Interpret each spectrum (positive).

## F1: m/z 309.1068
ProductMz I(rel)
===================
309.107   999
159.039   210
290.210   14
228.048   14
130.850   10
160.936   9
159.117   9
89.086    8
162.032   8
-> Tentative formulas, best first: C14H17N2O6+ 0.10. tR 4.0 min.

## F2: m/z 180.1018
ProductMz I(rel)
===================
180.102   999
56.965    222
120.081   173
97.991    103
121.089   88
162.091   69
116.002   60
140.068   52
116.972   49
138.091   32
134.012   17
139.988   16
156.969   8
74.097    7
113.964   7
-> Losses from the precursor: H2O to 162.091, C2H2O to 138.091, C2H4O2 to 120.081. Ion formula C10H14NO2+; adduct and structure open. tR 4.0 min.

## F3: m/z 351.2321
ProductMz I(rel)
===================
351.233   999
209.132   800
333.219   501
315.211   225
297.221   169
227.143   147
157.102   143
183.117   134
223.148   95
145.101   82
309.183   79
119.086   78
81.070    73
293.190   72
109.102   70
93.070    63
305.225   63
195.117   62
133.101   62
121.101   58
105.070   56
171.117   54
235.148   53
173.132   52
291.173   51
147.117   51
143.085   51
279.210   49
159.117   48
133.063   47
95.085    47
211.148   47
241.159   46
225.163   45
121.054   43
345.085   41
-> Losses from the precursor: 2 H2O to 315.211. Tentative composition C24H31O2+. Confidence 0.73. tR 4.0 min.
Possible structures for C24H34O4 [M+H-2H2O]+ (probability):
  12alpha-hydroxy-3-oxochola-4,6-dien-24-oate, CC(CCC(=O)O)C1CCC2C3C=CC4=CC(=O)CCC4(C)C3CC(O)C12C 0.14
  other 0.86

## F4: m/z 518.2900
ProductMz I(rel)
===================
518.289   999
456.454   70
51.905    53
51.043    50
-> Tentative composition C27H45NNaO5S+. A better scan would help confirm this. tR 4.1 min.

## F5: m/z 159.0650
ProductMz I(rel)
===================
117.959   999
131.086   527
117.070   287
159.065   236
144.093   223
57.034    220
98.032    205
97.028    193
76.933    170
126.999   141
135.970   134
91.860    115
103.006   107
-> Tentative composition C7H11O4+. A better scan would help confirm this. tR 4.1 min.

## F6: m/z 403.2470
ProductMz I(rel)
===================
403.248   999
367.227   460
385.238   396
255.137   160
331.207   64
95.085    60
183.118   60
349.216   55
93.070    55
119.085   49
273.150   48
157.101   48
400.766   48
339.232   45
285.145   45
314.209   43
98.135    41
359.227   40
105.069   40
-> Losses from the precursor: H2O to 385.238, 3 H2O to 349.216. Tentatively Gamabufotalin, CC12CCC(O)CC1CCC1C2C(O)CC2(C)C(c3ccc(=O)oc3)CCC12O or a related isomer (C24H34O5, [M+H]+). Confidence 0.64. tR 4.1 min.
Possible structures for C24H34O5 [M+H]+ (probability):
  Gamabufotalin, CC12CCC(O)CC1CCC1C2C(O)CC2(C)C(c3ccc(=O)oc3)CCC12O 0.38
  Telocinobufagin, CC12CCC(O)CC1(O)CCC1C2CCC2(C)C(c3ccc(=O)oc3)CCC12O 0.16
  CC12CCC(O)CC1CCC1C2(O)CCC2(C)C(c3ccc(=O)oc3)CCC12O 0.06
  Bufogenin B, CC12CCC(O)CC1CCC1C2CCC2(C)C(c3ccc(=O)oc3)C(O)CC12O 0.03
  12alpha-hydroxybufalin, CC12CCC(O)CC1CCC1C2CC(O)C2(C)C(c3ccc(=O)oc3)CCC12O 0.03
  other 0.34

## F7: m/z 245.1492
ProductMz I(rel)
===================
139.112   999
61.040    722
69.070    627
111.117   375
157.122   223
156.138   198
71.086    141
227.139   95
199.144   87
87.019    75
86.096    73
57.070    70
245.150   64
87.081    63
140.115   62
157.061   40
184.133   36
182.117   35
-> [M+H]+ of C11H20N2O4; best candidate, uncertain: 2-(carbamoylcarbamoyl)-2-ethyl-3-methylhexanoic acid, CCCC(C)C(CC)(C(=O)O)C(=O)NC(N)=O. Confidence 0.67. tR 4.2 min.
Possible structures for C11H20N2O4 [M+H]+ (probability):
  2-(carbamoylcarbamoyl)-2-ethyl-3-methylhexanoic acid, CCCC(C)C(CC)(C(=O)O)C(=O)NC(N)=O 0.67
  other 0.33

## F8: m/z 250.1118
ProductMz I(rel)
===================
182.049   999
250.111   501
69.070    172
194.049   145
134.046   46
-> Losses from the precursor: C4H8 to 194.049, C5H8 to 182.049. [M+H]+ of C11H15N5S; best candidate, uncertain: N-(3-methylbut-2-enyl)-2-methylsulfanyl-7H-purin-6-amine, CSc1nc(NCC=C(C)C)c2[nH]cnc2n1. Confidence 0.62. tR 4.2 min.
Possible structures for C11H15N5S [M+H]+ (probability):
  N-(3-methylbut-2-enyl)-2-methylsulfanyl-7H-purin-6-amine, CSc1nc(NCC=C(C)C)c2[nH]cnc2n1 0.62
  other 0.38

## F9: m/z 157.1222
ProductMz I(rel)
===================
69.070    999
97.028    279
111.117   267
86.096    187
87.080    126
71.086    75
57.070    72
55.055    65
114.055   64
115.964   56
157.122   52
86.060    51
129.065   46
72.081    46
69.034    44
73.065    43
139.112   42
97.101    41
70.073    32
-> Losses from the precursor: CH2O2 to 111.117. Small ions: 111.117 C8H15+, 87.080 C5H11O+, 86.096 C5H12N+, 71.086 C5H11+, 69.070 C5H9+. tR 4.2 min.

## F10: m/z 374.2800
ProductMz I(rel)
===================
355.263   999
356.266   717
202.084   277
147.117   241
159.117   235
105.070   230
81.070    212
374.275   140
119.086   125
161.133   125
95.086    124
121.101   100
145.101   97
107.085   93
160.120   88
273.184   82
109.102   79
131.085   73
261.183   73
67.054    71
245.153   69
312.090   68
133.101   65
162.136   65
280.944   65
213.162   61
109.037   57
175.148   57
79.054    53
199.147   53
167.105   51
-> Small ions: 159.117 C12H15+, 147.117 C11H15+, 119.086 C9H11+, 105.070 C8H9+, 81.070 C6H9+. tR 4.3 min.

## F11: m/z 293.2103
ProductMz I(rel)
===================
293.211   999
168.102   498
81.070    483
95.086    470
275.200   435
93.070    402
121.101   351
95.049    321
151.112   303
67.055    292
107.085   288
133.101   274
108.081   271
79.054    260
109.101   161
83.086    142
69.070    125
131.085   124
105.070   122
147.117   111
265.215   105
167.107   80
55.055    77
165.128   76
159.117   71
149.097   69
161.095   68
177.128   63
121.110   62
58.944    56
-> Losses from the precursor: H2O to 275.200, CO to 265.215. Ion formula C18H29O3+; adduct and structure open. Confidence 1.00. tR 4.3 min.

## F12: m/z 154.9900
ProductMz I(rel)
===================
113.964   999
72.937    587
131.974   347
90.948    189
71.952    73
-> Likely inorganic or metal-containing ion. Confidence 0.80. tR 4.3 min.

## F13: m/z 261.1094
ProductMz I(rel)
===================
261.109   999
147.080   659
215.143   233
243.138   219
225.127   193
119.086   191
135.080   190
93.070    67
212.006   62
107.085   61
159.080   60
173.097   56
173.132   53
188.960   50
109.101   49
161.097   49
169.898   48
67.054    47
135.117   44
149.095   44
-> Likely formula C13H18O4 ([M+Na]+, ion C13H18NaO4+). Confidence 0.73. tR 4.3 min.

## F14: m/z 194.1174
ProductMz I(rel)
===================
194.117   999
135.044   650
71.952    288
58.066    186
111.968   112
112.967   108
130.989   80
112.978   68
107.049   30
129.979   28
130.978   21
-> Losses from the precursor: C3H9N to 135.044. Likely formula C11H16NO2 ([M]+, ion C11H16NO2+). Confidence 0.81. tR 4.3 min.
Possible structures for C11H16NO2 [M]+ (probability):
  (4-carboxyphenyl)methyl-trimethylazanium, C[N+](C)(C)Cc1ccc(C(=O)O)cc1 0.48
  (3-carboxyphenyl)methyl-trimethylazanium, C[N+](C)(C)Cc1cccc(C(=O)O)c1 0.03
  other 0.49

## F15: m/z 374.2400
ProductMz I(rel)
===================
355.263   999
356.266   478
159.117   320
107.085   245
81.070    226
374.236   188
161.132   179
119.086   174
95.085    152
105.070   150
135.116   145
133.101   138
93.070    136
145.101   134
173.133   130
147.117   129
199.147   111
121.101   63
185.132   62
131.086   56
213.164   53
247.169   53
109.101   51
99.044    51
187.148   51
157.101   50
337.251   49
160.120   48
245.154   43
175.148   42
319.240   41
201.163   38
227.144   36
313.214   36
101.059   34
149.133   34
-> Small ions: 161.132 C12H17+, 159.117 C12H15+, 119.086 C9H11+, 107.085 C8H11+, 81.070 C6H9+. tR 4.4 min.

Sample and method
Source: Rattus
Instrument: Q Exactive
Preparation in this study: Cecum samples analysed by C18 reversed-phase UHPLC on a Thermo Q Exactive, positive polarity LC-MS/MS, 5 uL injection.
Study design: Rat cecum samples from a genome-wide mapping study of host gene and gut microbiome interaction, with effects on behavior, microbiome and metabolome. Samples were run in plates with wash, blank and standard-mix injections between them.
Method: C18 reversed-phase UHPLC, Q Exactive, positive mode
Material: cecum
Dataset: SEED - Rat Cecum
Tags: SEED, CMI, rat, cecum
